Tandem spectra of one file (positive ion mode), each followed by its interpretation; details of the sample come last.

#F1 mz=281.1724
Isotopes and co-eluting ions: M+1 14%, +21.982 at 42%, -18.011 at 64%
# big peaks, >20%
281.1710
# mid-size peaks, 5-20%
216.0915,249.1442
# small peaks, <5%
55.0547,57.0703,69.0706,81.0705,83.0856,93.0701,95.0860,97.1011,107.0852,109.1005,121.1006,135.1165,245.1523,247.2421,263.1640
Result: Losses from the precursor: 2 H2O to 245.1523. By mass alone: 135.1165 C10H15+, 97.1011 C7H13+, 95.0860 C7H11+, 83.0856 C6H11+, 81.0705 C6H9+, 69.0706 C5H9+, 57.0703 C4H9+, 55.0547 C4H7+. No confident formula. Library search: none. Eluted at 373 s. Energy setting: 40.

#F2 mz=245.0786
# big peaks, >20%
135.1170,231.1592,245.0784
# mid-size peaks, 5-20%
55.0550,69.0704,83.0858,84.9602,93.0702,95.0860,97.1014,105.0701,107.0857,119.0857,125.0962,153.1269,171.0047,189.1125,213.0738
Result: Ion formula probably C12H14NaO4+. May be an in-source fragment. Confidence 0.67. The spectrum may be mixed. Eluted at 373 s. Energy setting: 40.
Peaks:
- 245.0784 precursor
- 125.0962 C8H13O+ (loss of C4HNaO3)
- 119.0857 C9H11+ (loss of C3H3NaO4)
- 107.0857 C8H11+ (loss of C4H3NaO4)
- 105.0701 C8H9+ (loss of C4H5NaO4)
- 95.0860 C7H11+ (loss of C5H3NaO4)
- 93.0702 C7H9+ (loss of C5H5NaO4)
- 83.0858 C6H11+ (loss of C6H3NaO4)
- 69.0704 C5H9+ (loss of C7H5NaO4)
- 55.0550 C4H7+ (loss of C8H7NaO4)

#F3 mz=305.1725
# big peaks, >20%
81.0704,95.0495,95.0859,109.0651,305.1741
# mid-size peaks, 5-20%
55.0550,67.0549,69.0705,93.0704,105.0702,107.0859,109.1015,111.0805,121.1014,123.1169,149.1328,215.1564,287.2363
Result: Likely formula C16H26O4 ([M+Na]+, ion C16H26NaO4+). Confidence 0.77. The spectrum may be mixed. Eluted at 373 s. Energy setting: 40.
Peaks:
- 305.1741 precursor
- 149.1328 C11H17+ (loss of C5H9NaO4)
- 123.1169 C9H15+ (loss of C7H11NaO4)
- 121.1014 C9H13+ (loss of C7H13NaO4)
- 111.0805 C7H11O+ (loss of C9H15NaO3)
- 109.1015 C8H13+ (loss of C8H13NaO4)
- 109.0651 C7H9O+ (loss of C9H17NaO3)
- 107.0859 C8H11+ (loss of C8H15NaO4)
- 105.0702 C8H9+
- 95.0859 C7H11+
- 95.0495 C6H7O+
- 93.0704 C7H9+
- 81.0704 C6H9+
- 69.0705 C5H9+
- 67.0549 C5H7+
- 55.0550 C4H7+

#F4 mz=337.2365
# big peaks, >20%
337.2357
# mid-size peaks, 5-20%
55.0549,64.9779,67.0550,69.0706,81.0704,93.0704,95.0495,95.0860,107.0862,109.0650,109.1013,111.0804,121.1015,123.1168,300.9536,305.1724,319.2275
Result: Losses from the precursor: H2O to 319.2275. Candidate ion formulas, none certain: C20H33O4+ 0.93. If right, neutral C20H32O4, [M+H]+. Under C20H33O4+: main product ions: 319.2275 C20H31O3+, 123.1168 C9H15+, 121.1015 C9H13+, 111.0804 C7H11O+, 109.1013 C8H13+, 109.0650 C7H9O+, 107.0862 C8H11+, 95.0860 C7H11+, 95.0495 C6H7O+, 93.0704 C7H9+, 81.0704 C6H9+, 69.0706 C5H9+, 67.0550 C5H7+, 55.0549 C4H7+. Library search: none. The spectrum may be mixed. Eluted at 373 s. Energy setting: 40.

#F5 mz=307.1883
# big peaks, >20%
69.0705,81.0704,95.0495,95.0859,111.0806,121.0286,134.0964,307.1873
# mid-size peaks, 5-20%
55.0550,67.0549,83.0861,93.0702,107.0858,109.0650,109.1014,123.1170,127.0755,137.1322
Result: By mass alone: 137.1322 C10H17+, 134.0964 C9H12N+, 123.1170 C9H15+, 109.1014 C8H13+, 107.0858 C8H11+, 95.0859 C7H11+, 95.0495 C6H7O+, 93.0702 C7H9+, 83.0861 C6H11+, 81.0704 C6H9+, 69.0705 C5H9+, 67.0549 C5H7+, 55.0550 C4H7+. No confident formula. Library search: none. The spectrum may be mixed. Eluted at 374 s. Energy setting: 40.

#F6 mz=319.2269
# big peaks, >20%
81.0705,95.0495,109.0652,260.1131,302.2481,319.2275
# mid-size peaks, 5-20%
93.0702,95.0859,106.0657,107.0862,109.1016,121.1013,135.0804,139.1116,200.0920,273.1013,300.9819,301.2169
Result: The ion is C20H31O3+. Confidence 1.00. The spectrum may be mixed. Eluted at 374 s. Energy setting: 40.
Peaks:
- 319.2275 precursor
- 301.2169 C20H29O2+ (loss of H2O)
- 139.1116 C9H15O+ (loss of C11H16O2)
- 135.0804 C9H11O+ (loss of C11H20O2)
- 121.1013 C9H13+ (loss of C11H18O3)
- 109.1016 C8H13+
- 109.0652 C7H9O+
- 107.0862 C8H11+
- 95.0859 C7H11+
- 95.0495 C6H7O+
- 93.0702 C7H9+
- 81.0705 C6H9+

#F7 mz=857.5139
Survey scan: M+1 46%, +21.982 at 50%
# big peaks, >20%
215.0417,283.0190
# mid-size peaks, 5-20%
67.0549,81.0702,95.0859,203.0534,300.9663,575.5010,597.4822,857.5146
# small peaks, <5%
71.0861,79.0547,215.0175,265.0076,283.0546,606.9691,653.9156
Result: Likely formula C43H79O13P ([M+Na]+, ion C43H79NaO13P+). Likely class: Glycerophospholipids. A better scan would help confirm this. Confidence 0.73. Eluted at 374 s. Energy setting: 40.
Peaks:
- 857.5146 precursor
- 575.5010 C35H68NaO4+
- 283.0190 C6H13NaO9P+
- 203.0534 C6H12NaO6+
- 95.0859 C7H11+
- 81.0702 C6H9+
- 71.0861 C5H11+
- 67.0549 C5H7+

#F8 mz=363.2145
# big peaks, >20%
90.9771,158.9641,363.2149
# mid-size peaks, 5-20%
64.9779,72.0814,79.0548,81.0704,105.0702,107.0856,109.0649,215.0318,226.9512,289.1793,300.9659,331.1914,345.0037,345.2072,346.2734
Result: By mass alone: 107.0856 C8H11+, 105.0702 C8H9+, 81.0704 C6H9+, 79.0548 C6H7+, 72.0814 C4H10N+. No confident formula. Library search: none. The spectrum may be mixed. Eluted at 374 s. Energy setting: 40.

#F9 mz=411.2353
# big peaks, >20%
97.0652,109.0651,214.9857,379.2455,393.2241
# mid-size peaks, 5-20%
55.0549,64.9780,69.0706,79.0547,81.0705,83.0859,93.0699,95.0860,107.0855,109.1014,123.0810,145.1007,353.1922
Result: Ion formula probably C20H36NaO7+. This ion alone may not settle the call. Confidence 0.85. The spectrum may be mixed. Eluted at 374 s. Energy setting: 40.
Peaks:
- 393.2241 C20H34NaO6+ (loss of H2O)
- 145.1007 C11H13+
- 123.0810 C8H11O+
- 109.1014 C8H13+
- 109.0651 C7H9O+
- 107.0855 C8H11+
- 97.0652 C6H9O+
- 95.0860 C7H11+
- 93.0699 C7H9+
- 83.0859 C6H11+
- 81.0705 C6H9+
- 79.0547 C6H7+
- 69.0706 C5H9+
- 55.0549 C4H7+

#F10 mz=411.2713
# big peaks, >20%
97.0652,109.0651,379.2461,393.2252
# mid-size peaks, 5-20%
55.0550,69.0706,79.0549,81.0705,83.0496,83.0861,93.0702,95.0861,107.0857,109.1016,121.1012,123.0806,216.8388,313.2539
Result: Losses from the precursor: CH4O to 379.2461. By mass alone: 121.1012 C9H13+, 109.1016 C8H13+, 109.0651 C7H9O+, 107.0857 C8H11+, 97.0652 C6H9O+, 95.0861 C7H11+, 93.0702 C7H9+, 83.0861 C6H11+, 83.0496 C5H7O+, 81.0705 C6H9+, 79.0549 C6H7+, 69.0706 C5H9+, 55.0550 C4H7+. Candidate ion formulas, none certain: C27H39OS+ 0.25. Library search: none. The spectrum may be mixed. Eluted at 375 s. Energy setting: 40.

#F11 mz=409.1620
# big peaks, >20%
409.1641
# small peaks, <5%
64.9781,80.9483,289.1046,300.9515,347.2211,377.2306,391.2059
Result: Ion formula probably C22H26NaO6+. A better scan would help confirm this. The spectrum may be mixed. Eluted at 375 s. Energy setting: 40.

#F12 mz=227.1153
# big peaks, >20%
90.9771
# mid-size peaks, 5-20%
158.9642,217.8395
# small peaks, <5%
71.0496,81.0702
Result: The ion is C12H16N2NaO+. This ion alone may not settle the call. The spectrum may be mixed. Eluted at 375 s. Energy setting: 40.

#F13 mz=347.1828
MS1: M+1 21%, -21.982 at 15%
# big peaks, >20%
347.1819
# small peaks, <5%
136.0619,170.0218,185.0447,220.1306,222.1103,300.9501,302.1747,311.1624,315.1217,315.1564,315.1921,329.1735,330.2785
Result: Ion formula probably C18H28NaO5+. Confidence 0.51. Eluted at 375 s. Energy setting: 40.
Possible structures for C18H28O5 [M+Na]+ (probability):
- 16% Hymeglusin, CC(=CC(=O)O)C=C(C)CC(C)CCCCC1OC(=O)C1CO
- 5% CCC1C(=O)CC(O)C1C=CC(O)CC=CCCCCC(=O)O
- 79% other
Peaks:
- 347.1819 precursor
- 329.1735 C18H26NaO4+ (loss of H2O)
- 315.1564 C17H24NaO4+ (loss of CH4O)
- 185.0447 C8H9O5+ (loss of C10H19Na)
- 170.0218 C7H6O5+•

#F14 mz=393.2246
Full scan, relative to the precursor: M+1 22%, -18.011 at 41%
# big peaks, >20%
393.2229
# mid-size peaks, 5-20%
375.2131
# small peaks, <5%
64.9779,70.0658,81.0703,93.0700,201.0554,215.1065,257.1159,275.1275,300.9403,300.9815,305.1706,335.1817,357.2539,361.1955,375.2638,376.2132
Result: By mass alone: 93.0700 C7H9+, 81.0703 C6H9+, 70.0658 C4H8N+. Often a marker: 70.0658 (proline immonium); isomers are possible. No confident formula. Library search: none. Eluted at 375 s. Energy setting: 40.

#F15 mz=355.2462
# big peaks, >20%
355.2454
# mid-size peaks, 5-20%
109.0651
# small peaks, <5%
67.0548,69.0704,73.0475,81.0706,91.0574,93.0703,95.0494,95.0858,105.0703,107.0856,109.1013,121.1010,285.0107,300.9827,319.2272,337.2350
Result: Likely formula C18H36O5 ([M+Na]+, ion C18H36NaO5+). Confidence 0.73. The spectrum may be mixed. Eluted at 375 s. Energy setting: 40.
Peaks:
- 355.2454 precursor
- 337.2350 C18H34NaO4+ (loss of H2O)
- 121.1010 C9H13+
- 109.1013 C8H13+
- 109.0651 C7H9O+
- 107.0856 C8H11+
- 105.0703 C8H9+
- 95.0858 C7H11+
- 95.0494 C6H7O+
- 93.0703 C7H9+
- 81.0706 C6H9+
- 69.0704 C5H9+
- 67.0548 C5H7+

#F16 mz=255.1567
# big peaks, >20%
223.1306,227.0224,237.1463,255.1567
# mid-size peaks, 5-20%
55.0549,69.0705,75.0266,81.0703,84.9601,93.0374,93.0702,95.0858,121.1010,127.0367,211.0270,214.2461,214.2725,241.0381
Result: The ion is C12H24NaO4+. This ion alone may not settle the call. The spectrum may be mixed. Eluted at 375 s. Energy setting: 40.

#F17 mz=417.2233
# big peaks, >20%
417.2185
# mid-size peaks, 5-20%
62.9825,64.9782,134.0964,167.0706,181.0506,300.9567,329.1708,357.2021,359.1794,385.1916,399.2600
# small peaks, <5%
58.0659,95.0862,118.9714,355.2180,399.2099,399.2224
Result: Losses from the precursor: C2H4O2 to 357.2021. By mass alone: 134.0964 C9H12N+, 95.0862 C7H11+, 58.0659 C3H8N+. No confident formula. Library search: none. The spectrum may be mixed. Eluted at 375 s. Energy setting: 40.

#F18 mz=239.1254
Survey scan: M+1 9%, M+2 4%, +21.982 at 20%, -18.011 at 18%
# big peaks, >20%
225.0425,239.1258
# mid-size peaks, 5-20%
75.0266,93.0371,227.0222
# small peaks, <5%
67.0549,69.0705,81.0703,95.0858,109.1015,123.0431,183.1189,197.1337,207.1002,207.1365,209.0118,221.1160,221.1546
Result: Likely formula C11H20O4 ([M+Na]+, ion C11H20NaO4+). Eluted at 376 s. Energy setting: 40.

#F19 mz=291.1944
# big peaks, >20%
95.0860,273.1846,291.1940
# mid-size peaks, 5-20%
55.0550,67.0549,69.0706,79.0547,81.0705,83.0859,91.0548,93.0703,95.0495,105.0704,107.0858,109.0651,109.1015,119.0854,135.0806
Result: Losses from the precursor: H2O to 273.1846. Candidate ion formulas, none certain: C18H27O3+ 0.95. Under C18H27O3+: fragment formulas: 273.1846 C18H25O2+, 135.0806 C9H11O+, 119.0854 C9H11+, 109.1015 C8H13+, 109.0651 C7H9O+, 107.0858 C8H11+, 105.0704 C8H9+, 95.0860 C7H11+, 95.0495 C6H7O+, 93.0703 C7H9+, 91.0548 C7H7+, 83.0859 C6H11+, 81.0705 C6H9+, 79.0547 C6H7+, 69.0706 C5H9+, 67.0549 C5H7+, 55.0550 C4H7+. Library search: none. The spectrum may be mixed. Eluted at 376 s. Energy setting: 40.

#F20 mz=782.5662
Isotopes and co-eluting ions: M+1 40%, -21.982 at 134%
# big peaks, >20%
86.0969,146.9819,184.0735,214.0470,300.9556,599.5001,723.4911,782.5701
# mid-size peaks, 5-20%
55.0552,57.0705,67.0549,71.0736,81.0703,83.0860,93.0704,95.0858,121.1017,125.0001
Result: Ion formula probably C42H82NNaO8P+. Likely class: Glycerophospholipids. Confidence 0.64. Eluted at 376 s. Energy setting: 40.
Peaks:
- 782.5701 precursor
- 599.5001 C37H68NaO4+ (loss of C5H14NO4P)
- 146.9819 C2H5NaO4P+
- 121.1017 C9H13+
- 95.0858 C7H11+
- 93.0704 C7H9+
- 86.0969 C5H12N+
- 83.0860 C6H11+
- 81.0703 C6H9+
- 67.0549 C5H7+
- 57.0705 C4H9+
- 55.0552 C4H7+

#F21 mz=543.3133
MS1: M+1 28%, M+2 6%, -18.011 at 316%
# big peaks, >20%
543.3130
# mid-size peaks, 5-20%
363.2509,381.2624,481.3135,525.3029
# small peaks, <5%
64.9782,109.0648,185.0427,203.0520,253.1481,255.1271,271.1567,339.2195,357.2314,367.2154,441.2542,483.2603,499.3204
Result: Likely formula C26H48O10 ([M+Na]+, ion C26H48NaO10+). A better scan would help confirm this. Confidence 0.90. Eluted at 376 s. Energy setting: 40.
Peaks:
- 543.3130 precursor
- 525.3029 C26H46NaO9+ (loss of H2O)
- 483.2603 C23H40NaO9+ (loss of C3H8O)
- 481.3135 C25H46NaO7+ (loss of CH2O3)
- 381.2624 C20H38NaO5+ (loss of C6H10O5)
- 363.2509 C20H36NaO4+ (loss of C6H12O6)
- 203.0520 C6H12NaO6+
- 185.0427 C6H10NaO5+
- 109.0648 C7H9O+

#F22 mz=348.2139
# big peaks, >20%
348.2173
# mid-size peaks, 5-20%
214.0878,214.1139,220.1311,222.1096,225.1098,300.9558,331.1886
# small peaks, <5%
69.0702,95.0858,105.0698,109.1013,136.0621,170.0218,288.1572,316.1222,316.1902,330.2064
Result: Ion formula probably C18H31NNaO4+. This ion alone may not settle the call. Confidence 0.77. The spectrum may be mixed. Eluted at 377 s. Energy setting: 40.
Peaks:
- 348.2173 precursor
- 331.1886 C18H28NaO4+ (loss of NH3)
- 330.2064 C18H29NNaO3+ (loss of H2O)
- 316.1902 C17H27NNaO3+ (loss of CH4O)
- 288.1572 C15H23NNaO3+ (loss of C3H8O)
- 225.1098 C10H18NaO4+ (loss of C8H13N)
- 222.1096 C10H17NNaO3+ (loss of C8H14O)
- 220.1311 C11H19NNaO2+ (loss of C7H12O2)
- 109.1013 C8H13+
- 105.0698 C8H9+
- 95.0858 C7H11+
- 69.0702 C5H9+

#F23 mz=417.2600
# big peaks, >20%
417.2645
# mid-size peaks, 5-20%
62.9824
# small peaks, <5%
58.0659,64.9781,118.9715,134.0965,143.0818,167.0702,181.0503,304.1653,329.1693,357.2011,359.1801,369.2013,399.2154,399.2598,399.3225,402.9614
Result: By mass alone: 143.0818 C6H11N2O2+, 134.0965 C9H12N+, 58.0659 C3H8N+. No confident formula. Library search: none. The spectrum may be mixed. Eluted at 377 s. Energy setting: 40.

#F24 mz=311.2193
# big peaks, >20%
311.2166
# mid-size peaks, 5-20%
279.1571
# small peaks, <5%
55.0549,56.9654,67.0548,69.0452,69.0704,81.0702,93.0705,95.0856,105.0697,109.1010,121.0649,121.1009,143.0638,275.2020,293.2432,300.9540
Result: By mass alone: 109.1010 C8H13+, 105.0697 C8H9+, 95.0856 C7H11+, 93.0705 C7H9+, 81.0702 C6H9+, 69.0704 C5H9+, 69.0452 C3H5N2+, 67.0548 C5H7+, 55.0549 C4H7+. No confident formula. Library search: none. The spectrum may be mixed. Eluted at 377 s. Energy setting: 40.

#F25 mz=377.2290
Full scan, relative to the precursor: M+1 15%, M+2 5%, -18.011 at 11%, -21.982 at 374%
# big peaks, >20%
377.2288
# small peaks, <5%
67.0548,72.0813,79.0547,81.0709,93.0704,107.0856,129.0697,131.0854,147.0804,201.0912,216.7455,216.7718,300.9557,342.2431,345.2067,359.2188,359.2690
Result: Ion formula probably C20H34NaO5+. Eluted at 377 s. Energy setting: 40.

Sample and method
Organism: Triticum aestivum
MS platform: Thermo Q Exactive HF-X Orbitrap
Method: positive polarity, C18
Material: grain
Strain: Zhengmai 7698
Extract: 80% methanol
Run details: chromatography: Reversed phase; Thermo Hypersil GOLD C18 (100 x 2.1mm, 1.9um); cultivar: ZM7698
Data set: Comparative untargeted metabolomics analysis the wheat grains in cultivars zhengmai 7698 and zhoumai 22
